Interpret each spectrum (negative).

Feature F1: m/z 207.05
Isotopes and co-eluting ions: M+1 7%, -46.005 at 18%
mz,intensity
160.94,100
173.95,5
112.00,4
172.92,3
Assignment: Ion formula probably C7H11O7-. This spectrum alone may not be enough to confirm it. Observed at 8.6 min. Energy setting: 35.

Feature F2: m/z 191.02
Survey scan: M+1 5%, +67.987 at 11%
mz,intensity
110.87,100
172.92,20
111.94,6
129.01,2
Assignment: Ion formula probably C6H7O7-. This spectrum alone may not be enough to confirm it. Observed at 9.3 min. Energy setting: 35.

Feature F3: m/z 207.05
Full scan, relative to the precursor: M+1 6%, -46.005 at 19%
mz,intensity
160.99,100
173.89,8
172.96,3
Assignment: Ion formula probably C7H11O7-. This spectrum alone may not be enough to confirm it. Observed at 8.2 min. Energy setting: 35.

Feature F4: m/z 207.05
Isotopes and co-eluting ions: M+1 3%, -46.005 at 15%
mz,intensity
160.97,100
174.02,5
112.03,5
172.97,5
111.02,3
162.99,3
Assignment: Ion formula probably C7H11O7-. This spectrum alone may not be enough to confirm it. Observed at 9.9 min. Energy setting: 35.

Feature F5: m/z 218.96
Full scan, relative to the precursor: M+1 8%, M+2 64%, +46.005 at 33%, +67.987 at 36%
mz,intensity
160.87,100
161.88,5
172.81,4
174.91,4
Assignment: Ion formula probably C8H5Cl2O3-. This spectrum alone may not be enough to confirm it. Observed at 10.2 min. Energy setting: 35.

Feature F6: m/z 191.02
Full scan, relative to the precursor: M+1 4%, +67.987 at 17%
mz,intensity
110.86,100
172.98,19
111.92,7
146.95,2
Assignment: Ion formula probably C6H7O7-. This spectrum alone may not be enough to confirm it. Observed at 9.4 min. Energy setting: 35.

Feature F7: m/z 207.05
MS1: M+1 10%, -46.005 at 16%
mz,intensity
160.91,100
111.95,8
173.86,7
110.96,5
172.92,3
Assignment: Ion formula probably C7H11O7-. This spectrum alone may not be enough to confirm it. Observed at 9.8 min. Energy setting: 35.

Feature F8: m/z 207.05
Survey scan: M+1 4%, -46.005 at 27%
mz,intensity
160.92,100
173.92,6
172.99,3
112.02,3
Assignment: Ion formula probably C7H11O7-. This spectrum alone may not be enough to confirm it. Observed at 8.4 min. Energy setting: 35.

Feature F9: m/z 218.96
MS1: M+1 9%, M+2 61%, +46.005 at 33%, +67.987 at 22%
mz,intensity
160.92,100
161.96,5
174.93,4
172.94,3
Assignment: Ion formula probably C8H5Cl2O3-. This spectrum alone may not be enough to confirm it. Observed at 9.9 min. Energy setting: 35.

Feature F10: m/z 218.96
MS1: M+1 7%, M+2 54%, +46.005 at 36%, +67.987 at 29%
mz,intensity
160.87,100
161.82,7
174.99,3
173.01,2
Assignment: Ion formula probably C8H5Cl2O3-. This spectrum alone may not be enough to confirm it. Observed at 10.3 min. Energy setting: 35.

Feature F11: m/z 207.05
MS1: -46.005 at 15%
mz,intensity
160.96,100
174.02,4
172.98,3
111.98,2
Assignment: Ion formula probably C7H11O7-. This spectrum alone may not be enough to confirm it. Observed at 8.6 min. Energy setting: 35.

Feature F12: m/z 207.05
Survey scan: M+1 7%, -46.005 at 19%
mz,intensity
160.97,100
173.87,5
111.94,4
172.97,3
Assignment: Ion formula probably C7H11O7-. This spectrum alone may not be enough to confirm it. Observed at 8.5 min. Energy setting: 35.

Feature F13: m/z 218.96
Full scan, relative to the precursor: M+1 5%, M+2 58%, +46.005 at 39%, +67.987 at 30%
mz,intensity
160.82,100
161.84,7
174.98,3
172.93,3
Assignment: Ion formula probably C8H5Cl2O3-. This spectrum alone may not be enough to confirm it. Observed at 10.4 min. Energy setting: 35.

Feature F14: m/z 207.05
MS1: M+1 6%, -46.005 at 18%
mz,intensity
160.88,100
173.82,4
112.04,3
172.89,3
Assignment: Ion formula probably C7H11O7-. This spectrum alone may not be enough to confirm it. Observed at 8.5 min. Energy setting: 35.

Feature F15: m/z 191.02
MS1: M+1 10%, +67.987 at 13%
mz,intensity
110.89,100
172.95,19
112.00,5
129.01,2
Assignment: Ion formula probably C6H7O7-. This spectrum alone may not be enough to confirm it. Observed at 9.4 min. Energy setting: 35.

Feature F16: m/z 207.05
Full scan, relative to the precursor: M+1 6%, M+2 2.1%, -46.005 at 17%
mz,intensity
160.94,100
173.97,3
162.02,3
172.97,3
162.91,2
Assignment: Ion formula probably C7H11O7-. This spectrum alone may not be enough to confirm it. Observed at 8.8 min. Energy setting: 35.

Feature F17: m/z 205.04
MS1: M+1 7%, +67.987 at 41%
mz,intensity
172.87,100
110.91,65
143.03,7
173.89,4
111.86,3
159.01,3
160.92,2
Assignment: Ion formula probably C7H9O7-. This spectrum alone may not be enough to confirm it. Observed at 8.9 min. Energy setting: 35.

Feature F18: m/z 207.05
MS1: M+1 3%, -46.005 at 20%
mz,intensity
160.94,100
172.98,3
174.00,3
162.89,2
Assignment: Ion formula probably C7H11O7-. This spectrum alone may not be enough to confirm it. Observed at 8.8 min. Energy setting: 35.

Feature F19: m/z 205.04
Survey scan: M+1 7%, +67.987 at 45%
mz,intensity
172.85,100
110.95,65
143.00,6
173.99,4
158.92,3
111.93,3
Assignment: Ion formula probably C7H9O7-. This spectrum alone may not be enough to confirm it. Observed at 8.8 min. Energy setting: 35.

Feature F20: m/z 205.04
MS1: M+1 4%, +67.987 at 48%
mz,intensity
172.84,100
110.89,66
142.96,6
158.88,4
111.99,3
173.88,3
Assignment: Ion formula probably C7H9O7-. This spectrum alone may not be enough to confirm it. Observed at 8.9 min. Energy setting: 35.

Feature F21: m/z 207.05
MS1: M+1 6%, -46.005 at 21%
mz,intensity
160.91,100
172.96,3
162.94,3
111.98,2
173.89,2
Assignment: Ion formula probably C7H11O7-. This spectrum alone may not be enough to confirm it. Observed at 10.0 min. Energy setting: 35.

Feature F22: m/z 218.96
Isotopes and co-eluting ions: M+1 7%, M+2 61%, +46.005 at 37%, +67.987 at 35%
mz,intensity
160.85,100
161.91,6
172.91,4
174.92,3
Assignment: Ion formula probably C8H5Cl2O3-. This spectrum alone may not be enough to confirm it. Observed at 10.4 min. Energy setting: 35.
